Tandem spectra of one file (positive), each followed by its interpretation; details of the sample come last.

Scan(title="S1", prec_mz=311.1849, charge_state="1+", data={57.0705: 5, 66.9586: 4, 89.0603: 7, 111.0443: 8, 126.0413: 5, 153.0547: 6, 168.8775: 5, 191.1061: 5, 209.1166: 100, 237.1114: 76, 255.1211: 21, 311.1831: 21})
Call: Peaks explained: 209.1166 C12H17O3+, 191.1061 C12H15O2+, 153.0547 C8H9O3+, 111.0443 C6H7O2+, 57.0705 C4H9+. Likely formula C17H26O5 ([M+H]+, ion C17H27O5+). Retention time: 20.8 min.

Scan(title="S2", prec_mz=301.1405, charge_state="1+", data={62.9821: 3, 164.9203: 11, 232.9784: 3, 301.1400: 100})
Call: Best ion formula, uncertain: C16H22NaO4+. Retention time: 20.9 min.

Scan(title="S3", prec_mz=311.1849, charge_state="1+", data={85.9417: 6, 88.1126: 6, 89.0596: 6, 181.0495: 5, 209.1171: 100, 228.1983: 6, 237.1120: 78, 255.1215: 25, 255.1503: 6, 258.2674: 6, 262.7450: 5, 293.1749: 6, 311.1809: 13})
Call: Likely formula C17H26O5 ([M+H]+, ion C17H27O5+). Retention time: 21.6 min.

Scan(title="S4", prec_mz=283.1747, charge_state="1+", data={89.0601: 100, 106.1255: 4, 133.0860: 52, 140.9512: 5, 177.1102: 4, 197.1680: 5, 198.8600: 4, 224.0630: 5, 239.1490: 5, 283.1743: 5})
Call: [M+H]+ of C12H26O7; probably Hexaethylene glycol, OCCOCCOCCOCCOCCOCCO or a near isomer. Class: Organooxygen compounds. Retention time: 21.9 min.
Ranked candidates for C12H26O7 [M+H]+: Hexaethylene glycol, OCCOCCOCCOCCOCCOCCO (0.41) | none of these (0.59)

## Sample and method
Organism or sample type: Homo sapiens
MS platform: Q-Exactive HF
Time: before training
Treatment: before mindfulness training (control)
Project: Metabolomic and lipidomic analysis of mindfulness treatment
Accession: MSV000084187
